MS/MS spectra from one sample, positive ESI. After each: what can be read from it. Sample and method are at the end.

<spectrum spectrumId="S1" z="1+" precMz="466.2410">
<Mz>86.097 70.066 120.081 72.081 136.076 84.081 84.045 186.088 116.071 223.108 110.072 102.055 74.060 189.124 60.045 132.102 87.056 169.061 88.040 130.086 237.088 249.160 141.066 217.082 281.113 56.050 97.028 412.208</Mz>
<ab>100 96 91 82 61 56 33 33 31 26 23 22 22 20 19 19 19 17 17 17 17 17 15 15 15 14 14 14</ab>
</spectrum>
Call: Neutral losses: 3 H2O to 412.208. By mass alone: 169.061 C7H9N2O3+, 116.071 C5H10NO2+, 102.055 C4H8NO2+, 88.040 C3H6NO2+, 87.056 C3H7N2O+, 86.097 C5H12N+, 84.081 C5H10N+, 84.045 C4H6NO+, 74.060 C3H8NO+, 72.081 C4H10N+, 70.066 C4H8N+, 60.045 C2H6NO+, 56.050 C3H6N+. Possible markers: 86.097 (leucine or isoleucine immonium), 84.081 (lysine or pipecolate immonium), 84.045 (glutamate or glutamine fragment). It comes off at 1.4 min.

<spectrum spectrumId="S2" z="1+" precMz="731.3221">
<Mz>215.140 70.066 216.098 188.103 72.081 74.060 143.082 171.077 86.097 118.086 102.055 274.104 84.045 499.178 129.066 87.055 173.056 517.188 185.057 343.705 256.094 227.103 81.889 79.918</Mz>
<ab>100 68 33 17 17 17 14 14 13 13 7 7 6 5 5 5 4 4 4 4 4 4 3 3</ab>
<label>"C10H19N2O3+" "C4H8N+" "" "C7H14N3O3+" "C4H10N+" "C3H8NO+" "C6H11N2O2+" "C7H11N2O3+" "C5H12N+" "C5H12NO2+" "C4H8NO2+" "" "C4H6NO+" "" "C5H9N2O2+" "C3H7N2O+" "C6H9N2O4+" "" "" "" "" "" "" ""</label>
</spectrum>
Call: Likely formula C29H46N8O14 ([M+H]+, ion C29H47N8O14+). It comes off at 1.4 min.

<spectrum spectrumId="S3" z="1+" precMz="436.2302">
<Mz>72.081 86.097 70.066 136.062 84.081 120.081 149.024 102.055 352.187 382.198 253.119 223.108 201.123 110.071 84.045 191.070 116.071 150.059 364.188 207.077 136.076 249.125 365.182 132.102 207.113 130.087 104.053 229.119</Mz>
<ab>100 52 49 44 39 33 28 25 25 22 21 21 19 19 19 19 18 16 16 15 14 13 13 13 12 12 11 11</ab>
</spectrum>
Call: Neutral losses: 3 H2O to 382.198. By mass alone: 116.071 C5H10NO2+, 102.055 C4H8NO2+, 86.097 C5H12N+, 84.081 C5H10N+, 84.045 C4H6NO+, 72.081 C4H10N+, 70.066 C4H8N+. Possible markers: 86.097 (leucine or isoleucine immonium), 84.081 (lysine or pipecolate immonium), 84.045 (glutamate or glutamine fragment). It comes off at 1.4 min.

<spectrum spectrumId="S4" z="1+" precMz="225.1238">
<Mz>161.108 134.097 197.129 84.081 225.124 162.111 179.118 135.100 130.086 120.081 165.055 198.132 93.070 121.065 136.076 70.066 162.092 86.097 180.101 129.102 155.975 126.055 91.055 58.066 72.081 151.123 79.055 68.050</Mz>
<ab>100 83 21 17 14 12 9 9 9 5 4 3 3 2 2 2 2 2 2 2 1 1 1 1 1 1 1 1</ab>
<label>"C10H13N2+ (CH2O2 + H2O lost)" "C9H12N+ (C2H5NO3 lost)" "C10H17N2O2+ (CO lost)" "C5H10N+" "precursor" "" "C10H15N2O+ (CH2O2 lost)" "" "C6H12NO2+ (C5H5NO lost)" "" "C9H9O3+ (C2H8N2 lost)" "" "" "" "" "" "" "" "" "" "" "" "" "" "" "" "" ""</label>
</spectrum>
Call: Likely formula C11H16N2O3 ([M+H]+, ion C11H17N2O3+). Class: Carboxylic acids and derivatives. It comes off at 1.4 min.
Candidates for C11H16N2O3 [M+H]+, with the chance of each: 2-amino-6-(2-formylpyrrol-1-yl)hexanoic acid, NC(CCCCn1cccc1C=O)C(=O)O (0.20) | O=CNC(CCCCn1cccc1)C(=O)O (in silico) (0.05) | not listed (0.75)

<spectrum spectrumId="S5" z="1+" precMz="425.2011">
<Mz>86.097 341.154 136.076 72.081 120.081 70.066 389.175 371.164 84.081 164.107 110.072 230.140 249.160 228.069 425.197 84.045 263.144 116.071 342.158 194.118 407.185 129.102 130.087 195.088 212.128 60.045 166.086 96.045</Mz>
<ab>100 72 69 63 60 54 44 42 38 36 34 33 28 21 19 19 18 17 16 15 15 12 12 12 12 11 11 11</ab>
<label>"C5H12N+" "" "C8H10NO+" "C4H10N+" "" "C4H8N+" "" "" "C5H10N+" "C10H14NO+" "C5H8N3+" "C11H20NO4+" "C14H21N2O2+" "" "precursor" "C4H6NO+" "" "C5H10NO2+" "" "C11H16NO2+" "" "C6H13N2O+" "C6H12NO2+" "" "C11H18NO3+" "C2H6NO+" "C9H12NO2+" "C5H6NO+"</label>
</spectrum>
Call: Likely formula C17H30N4O7 ([M+Na]+, ion C17H30N4NaO7+). Another ion of the same compound would help confirm this. It comes off at 1.3 min.

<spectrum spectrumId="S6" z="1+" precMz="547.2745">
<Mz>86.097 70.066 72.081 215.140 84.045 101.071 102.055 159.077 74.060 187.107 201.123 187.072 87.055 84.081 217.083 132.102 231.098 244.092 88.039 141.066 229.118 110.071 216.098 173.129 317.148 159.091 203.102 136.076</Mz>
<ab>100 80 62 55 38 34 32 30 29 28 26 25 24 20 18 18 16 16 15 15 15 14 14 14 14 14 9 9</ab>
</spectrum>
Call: By mass alone: 159.091 C10H11N2+, 141.066 C6H9N2O2+, 136.076 C8H10NO+, 102.055 C4H8NO2+, 101.071 C4H9N2O+, 88.039 C3H6NO2+, 87.055 C3H7N2O+, 86.097 C5H12N+, 84.081 C5H10N+, 84.045 C4H6NO+, 74.060 C3H8NO+, 72.081 C4H10N+, 70.066 C4H8N+. Possible markers: 86.097 (leucine or isoleucine immonium), 84.081 (lysine or pipecolate immonium), 84.045 (glutamate or glutamine fragment). It comes off at 1.3 min.

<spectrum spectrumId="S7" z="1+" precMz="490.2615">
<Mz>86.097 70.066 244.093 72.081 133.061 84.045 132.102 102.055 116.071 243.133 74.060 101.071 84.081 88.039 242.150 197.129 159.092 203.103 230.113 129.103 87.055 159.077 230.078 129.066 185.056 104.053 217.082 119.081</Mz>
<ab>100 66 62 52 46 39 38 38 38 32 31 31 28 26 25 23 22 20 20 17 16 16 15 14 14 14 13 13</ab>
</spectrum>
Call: By mass alone: 159.092 C10H11N2+, 119.081 C4H11N2O2+, 116.071 C5H10NO2+, 102.055 C4H8NO2+, 101.071 C4H9N2O+, 88.039 C3H6NO2+, 87.055 C3H7N2O+, 86.097 C5H12N+, 84.081 C5H10N+, 84.045 C4H6NO+, 74.060 C3H8NO+, 72.081 C4H10N+, 70.066 C4H8N+. Possible markers: 159.092 (tryptophan immonium), 86.097 (leucine or isoleucine immonium), 84.081 (lysine or pipecolate immonium). It comes off at 1.4 min.

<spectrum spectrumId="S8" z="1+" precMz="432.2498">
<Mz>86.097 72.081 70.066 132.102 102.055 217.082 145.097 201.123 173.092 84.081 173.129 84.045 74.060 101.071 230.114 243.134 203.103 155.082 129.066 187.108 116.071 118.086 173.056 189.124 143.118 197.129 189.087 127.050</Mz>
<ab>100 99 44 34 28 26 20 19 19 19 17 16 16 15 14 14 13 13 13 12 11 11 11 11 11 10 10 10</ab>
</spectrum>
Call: By mass alone: 129.066 C5H9N2O2+, 127.050 C5H7N2O2+, 118.086 C5H12NO2+, 116.071 C5H10NO2+, 102.055 C4H8NO2+, 101.071 C4H9N2O+, 86.097 C5H12N+, 84.081 C5H10N+, 84.045 C4H6NO+, 74.060 C3H8NO+, 72.081 C4H10N+, 70.066 C4H8N+. Possible markers: 86.097 (leucine or isoleucine immonium), 84.081 (lysine or pipecolate immonium), 84.045 (glutamate or glutamine fragment). Ranked ion formulas (unconfirmed): C23H34N3O5+ (100% of fragment height). It comes off at 1.4 min.

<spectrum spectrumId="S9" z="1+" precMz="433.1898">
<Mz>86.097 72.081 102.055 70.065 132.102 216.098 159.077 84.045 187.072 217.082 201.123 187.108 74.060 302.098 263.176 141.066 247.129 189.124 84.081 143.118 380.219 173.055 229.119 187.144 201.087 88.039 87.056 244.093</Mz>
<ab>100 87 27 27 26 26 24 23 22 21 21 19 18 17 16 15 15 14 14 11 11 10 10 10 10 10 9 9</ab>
<label>"C5H12N+" "C4H10N+" "C4H8NO2+" "C4H8N+" "C6H14NO2+" "C8H14N3O4+" "C6H11N2O3+" "C4H6NO+" "C7H11N2O4+" "C8H13N2O5+" "C9H17N2O3+" "C8H15N2O3+" "C3H8NO+" "C11H16N3O7+" "C15H23N2O2+" "C6H9N2O2+" "C10H19N2O5+" "C8H17N2O3+" "C5H10N+" "C7H15N2O+" "" "C6H9N2O4+" "C10H17N2O4+" "C9H19N2O2+" "C8H13N2O4+" "C3H6NO2+" "C3H7N2O+" "C9H14N3O5+"</label>
</spectrum>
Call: Likely formula C17H28N4O9 ([M+H]+, ion C17H29N4O9+). A better scan would help confirm this. It comes off at 1.3 min.

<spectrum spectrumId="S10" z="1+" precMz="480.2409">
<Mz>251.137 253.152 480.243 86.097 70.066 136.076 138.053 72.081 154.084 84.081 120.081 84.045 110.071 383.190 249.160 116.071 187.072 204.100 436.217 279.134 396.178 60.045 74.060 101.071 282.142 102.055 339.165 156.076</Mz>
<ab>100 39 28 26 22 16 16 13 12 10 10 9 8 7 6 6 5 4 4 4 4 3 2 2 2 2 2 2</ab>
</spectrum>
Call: By mass alone: 116.071 C5H10NO2+, 86.097 C5H12N+, 84.081 C5H10N+, 84.045 C4H6NO+, 72.081 C4H10N+, 70.066 C4H8N+. Possible markers: 86.097 (leucine or isoleucine immonium), 70.066 (proline immonium). It comes off at 1.3 min.

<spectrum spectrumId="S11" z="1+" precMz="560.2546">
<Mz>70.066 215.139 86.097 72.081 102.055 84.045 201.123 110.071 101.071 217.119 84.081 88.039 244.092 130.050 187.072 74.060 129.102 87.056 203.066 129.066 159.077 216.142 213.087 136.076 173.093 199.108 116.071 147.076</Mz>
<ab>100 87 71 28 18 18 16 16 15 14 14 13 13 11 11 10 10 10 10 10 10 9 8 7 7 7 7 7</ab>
<label>"C4H8N+" "C10H19N2O3+" "C5H12N+" "C4H10N+" "C4H8NO2+" "C4H6NO+" "C9H17N2O3+" "C5H8N3+" "C4H9N2O+" "C9H17N2O4+" "C5H10N+" "C3H6NO2+" "C9H14N3O5+" "C5H8NO3+" "C7H11N2O4+" "C3H8NO+" "C6H13N2O+" "C3H7N2O+" "C7H11N2O5+" "C5H9N2O2+" "C6H11N2O3+" "" "C9H13N2O4+" "C8H10NO+" "C7H13N2O3+" "C9H15N2O3+" "C5H10NO2+" "C5H11N2O3+"</label>
</spectrum>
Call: Tentative composition C23H38N5O11+. It comes off at 1.4 min.

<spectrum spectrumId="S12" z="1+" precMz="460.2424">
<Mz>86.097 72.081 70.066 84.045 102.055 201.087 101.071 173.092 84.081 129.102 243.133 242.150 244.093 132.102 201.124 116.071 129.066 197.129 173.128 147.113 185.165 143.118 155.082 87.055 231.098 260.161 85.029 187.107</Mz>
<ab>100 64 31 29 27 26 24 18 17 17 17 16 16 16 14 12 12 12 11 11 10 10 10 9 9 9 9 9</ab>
<label>"C5H12N+" "C4H10N+" "C4H8N+" "C4H6NO+" "C4H8NO2+" "C8H13N2O4+" "C4H9N2O+" "C7H13N2O3+" "C5H10N+" "C6H13N2O+" "" "C11H20N3O3+" "C9H14N3O5+" "C6H14NO2+" "C9H17N2O3+" "C5H10NO2+" "C5H9N2O2+" "C10H17N2O2+" "C8H17N2O2+" "C6H15N2O2+" "C10H21N2O+" "C7H15N2O+" "C7H11N2O2+" "C3H7N2O+" "C9H15N2O5+" "C11H22N3O4+" "C4H5O2+" "C8H15N2O3+"</label>
</spectrum>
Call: Likely formula C19H33N5O8 ([M+H]+, ion C19H34N5O8+). It comes off at 1.4 min.

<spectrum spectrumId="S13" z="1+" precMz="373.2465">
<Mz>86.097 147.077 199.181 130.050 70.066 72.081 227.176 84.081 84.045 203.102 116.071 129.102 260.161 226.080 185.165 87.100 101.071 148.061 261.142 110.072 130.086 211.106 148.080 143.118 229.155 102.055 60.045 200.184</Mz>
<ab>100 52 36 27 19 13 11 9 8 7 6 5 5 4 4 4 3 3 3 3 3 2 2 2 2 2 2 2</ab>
<label>"C5H12N+" "C5H11N2O3+" "C11H23N2O+" "C5H8NO3+" "C4H8N+" "C4H10N+" "C12H23N2O2+" "C5H10N+" "C4H6NO+" "C8H15N2O4+" "C5H10NO2+" "C6H13N2O+" "C11H22N3O4+" "" "" "" "" "" "" "" "" "" "" "" "" "" "" ""</label>
</spectrum>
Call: [M+H]+ of C17H32N4O5; a weak lead is Ile-Ile-Gln, CCC(C)C(N)C(=O)NC(C(=O)NC(CCC(N)=O)C(=O)O)C(C)CC or something close to it. Class: Polypeptides. It comes off at 1.4 min.
Candidates for C17H32N4O5 [M+H]+, with the chance of each: Ile-Ile-Gln, CCC(C)C(N)C(=O)NC(C(=O)NC(CCC(N)=O)C(=O)O)C(C)CC (0.12) | Ile-Leu-Gln, CCC(C)C(N)C(=O)NC(CC(C)C)C(=O)NC(CCC(N)=O)C(=O)O (0.04) | Leu-Leu-Gln, CC(C)CC(N)C(=O)NC(CC(C)C)C(=O)NC(CCC(N)=O)C(=O)O (0.03) | not listed (0.81)

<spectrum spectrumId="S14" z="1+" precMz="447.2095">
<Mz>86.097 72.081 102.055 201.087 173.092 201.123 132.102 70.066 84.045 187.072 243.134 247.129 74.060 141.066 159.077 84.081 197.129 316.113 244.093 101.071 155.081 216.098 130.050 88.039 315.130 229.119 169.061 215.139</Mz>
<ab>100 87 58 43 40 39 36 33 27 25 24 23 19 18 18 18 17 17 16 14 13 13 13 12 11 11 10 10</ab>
<label>"C5H12N+" "C4H10N+" "C4H8NO2+" "C8H13N2O4+" "C7H13N2O3+" "C9H17N2O3+" "C6H14NO2+" "C4H8N+" "C4H6NO+" "C7H11N2O4+" "C11H19N2O4+" "C10H19N2O5+" "C3H8NO+" "C6H9N2O2+" "C6H11N2O3+" "C5H10N+" "C10H17N2O2+" "C12H18N3O7+" "C9H14N3O5+" "C4H9N2O+" "C7H11N2O2+" "C8H14N3O4+" "C5H8NO3+" "C3H6NO2+" "C12H19N4O6+" "C10H17N2O4+" "C7H9N2O3+" "C10H19N2O3+"</label>
</spectrum>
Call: Likely formula C18H30N4O9 ([M+H]+, ion C18H31N4O9+). It comes off at 1.3 min.

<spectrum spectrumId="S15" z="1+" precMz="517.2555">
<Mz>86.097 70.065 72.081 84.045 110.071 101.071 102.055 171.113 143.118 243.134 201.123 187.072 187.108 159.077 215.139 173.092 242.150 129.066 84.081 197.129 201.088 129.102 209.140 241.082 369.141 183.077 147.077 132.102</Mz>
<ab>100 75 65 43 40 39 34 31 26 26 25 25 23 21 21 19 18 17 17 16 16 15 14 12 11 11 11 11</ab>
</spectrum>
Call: By mass alone: 102.055 C4H8NO2+, 101.071 C4H9N2O+, 86.097 C5H12N+, 84.081 C5H10N+, 84.045 C4H6NO+, 72.081 C4H10N+, 70.065 C4H8N+. Possible markers: 86.097 (leucine or isoleucine immonium), 84.081 (lysine or pipecolate immonium), 84.045 (glutamate or glutamine fragment). Ranked ion formulas (unconfirmed): C27H37N2O8+ (94% of fragment height). It comes off at 1.4 min.

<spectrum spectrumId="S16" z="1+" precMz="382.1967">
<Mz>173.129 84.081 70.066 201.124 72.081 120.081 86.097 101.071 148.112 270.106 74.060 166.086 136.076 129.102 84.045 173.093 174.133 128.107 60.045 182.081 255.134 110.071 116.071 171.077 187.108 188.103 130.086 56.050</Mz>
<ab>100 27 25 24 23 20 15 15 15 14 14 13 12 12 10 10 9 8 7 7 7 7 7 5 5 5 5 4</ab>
<label>"C8H17N2O2+" "C5H10N+" "C4H8N+" "C9H17N2O3+" "C4H10N+" "" "C5H12N+" "C4H9N2O+" "C10H14N+" "" "C3H8NO+" "C9H12NO2+" "C8H10NO+" "C6H13N2O+" "C4H6NO+" "C7H13N2O3+" "" "C7H14NO+" "C2H6NO+" "C9H12NO3+" "C12H19N2O4+" "C5H8N3+" "C5H10NO2+" "C7H11N2O3+" "C8H15N2O3+" "C7H14N3O3+" "C6H12NO2+" "C3H6N+"</label>
</spectrum>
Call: [M+H]+ of C18H27N3O6; a weak lead is Thr-Val-Tyr, CC(C)C(NC(=O)C(N)C(C)O)C(=O)NC(Cc1ccc(O)cc1)C(=O)O or something close to it. It comes off at 1.3 min.
Candidates for C18H27N3O6 [M+H]+, with the chance of each: Thr-Val-Tyr, CC(C)C(NC(=O)C(N)C(C)O)C(=O)NC(Cc1ccc(O)cc1)C(=O)O (0.20) | Val-Thr-Tyr, CC(C)C(N)C(=O)NC(C(=O)NC(Cc1ccc(O)cc1)C(=O)O)C(C)O (0.05) | Ser-Ile-Tyr, CCC(C)C(NC(=O)C(N)CO)C(=O)NC(Cc1ccc(O)cc1)C(=O)O (0.05) | not listed (0.70)

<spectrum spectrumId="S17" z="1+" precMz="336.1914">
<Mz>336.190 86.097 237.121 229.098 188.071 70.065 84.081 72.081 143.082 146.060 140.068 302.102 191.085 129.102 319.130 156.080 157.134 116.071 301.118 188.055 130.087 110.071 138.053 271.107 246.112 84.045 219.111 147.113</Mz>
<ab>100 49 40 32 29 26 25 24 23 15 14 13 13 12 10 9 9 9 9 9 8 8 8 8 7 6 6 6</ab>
<label>"precursor" "C5H12N+" "" "" "C11H10NO2+" "C4H8N+" "C5H10N+" "C4H10N+" "C6H11N2O2+" "C9H8NO+" "" "" "C15H11+" "C6H13N2O+" "" "C11H10N+" "C8H17N2O+" "C5H10NO2+" "" "" "C6H12NO2+" "C5H8N3+" "" "" "C14H16NO3+ (C3H10N2O lost)" "C4H6NO+" "" "C6H15N2O2+"</label>
</spectrum>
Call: Tentative composition C17H26N3O4+. This spectrum alone may not be enough to confirm it. It comes off at 1.4 min.
Candidates for C17H25N3O4 [M+H]+, with the chance of each: Val-Ala-Phe, CC(NC(=O)C(N)C(C)C)C(=O)NC(Cc1ccccc1)C(=O)O (0.19) | Ala-Val-Phe, CC(N)C(=O)NC(C(=O)NC(Cc1ccccc1)C(=O)O)C(C)C (0.06) | Gly-Leu-Phe, CC(C)CC(NC(=O)CN)C(=O)NC(Cc1ccccc1)C(=O)O (0.03) | not listed (0.72)

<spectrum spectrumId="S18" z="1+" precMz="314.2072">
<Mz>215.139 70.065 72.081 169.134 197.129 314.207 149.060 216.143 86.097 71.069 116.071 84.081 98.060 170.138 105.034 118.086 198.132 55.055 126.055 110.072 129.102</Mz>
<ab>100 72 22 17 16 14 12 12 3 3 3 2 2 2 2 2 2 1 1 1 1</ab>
<label>"C10H19N2O3+ (C5H9NO lost)" "C4H8N+" "C4H10N+" "C9H17N2O+" "C10H17N2O2+" "precursor" "C9H9O2+" "" "" "" "" "" "" "" "" "" "" "" "" "" ""</label>
</spectrum>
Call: [M+H]+ of C15H27N3O4; a weak lead is Val-Pro-Val, CC(C)C(N)C(=O)N1CCCC1C(=O)NC(C(=O)O)C(C)C or something close to it. It comes off at 1.4 min.
Candidates for C15H27N3O4 [M+H]+, with the chance of each: Val-Pro-Val, CC(C)C(N)C(=O)N1CCCC1C(=O)NC(C(=O)O)C(C)C (0.57) | not listed (0.43)

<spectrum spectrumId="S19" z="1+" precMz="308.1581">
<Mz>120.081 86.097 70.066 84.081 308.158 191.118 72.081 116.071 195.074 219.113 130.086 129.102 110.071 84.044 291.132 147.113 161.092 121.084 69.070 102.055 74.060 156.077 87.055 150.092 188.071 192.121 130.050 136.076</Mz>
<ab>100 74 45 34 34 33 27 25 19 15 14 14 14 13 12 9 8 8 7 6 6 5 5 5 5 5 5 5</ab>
<label>"" "C5H12N+" "C4H8N+" "C5H10N+" "precursor" "C11H15N2O+" "C4H10N+" "C5H10NO2+" "C7H12N2NaO3+" "C12H15N2O2+ (CH8NNaO2 lost)" "C6H12NO2+" "C6H13N2O+" "C5H8N3+" "C4H6NO+" "C13H20N2NaO4+ (NH3 lost)" "C6H15N2O2+" "C6H13N2O3+" "" "C5H9+" "C4H8NO2+" "C3H8NO+" "C6H10N3O2+" "C3H7N2O+" "C9H12NO+" "C11H10NO2+" "" "C5H8NO3+" "C8H10NO+"</label>
</spectrum>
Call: Tentative composition C13H23N3NaO4+. Another ion of the same compound would help confirm this. It comes off at 1.4 min.

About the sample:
Sample origin: Mus musculus
MS platform: Q Exactive
Preparation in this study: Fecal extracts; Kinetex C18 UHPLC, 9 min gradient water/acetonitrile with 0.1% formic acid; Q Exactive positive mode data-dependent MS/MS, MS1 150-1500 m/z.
Strain: C57BL/6N
Method: C18 UHPLC, Q Exactive, positive mode
Material: feces
Data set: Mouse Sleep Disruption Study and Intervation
Tags: Sleep Disruption
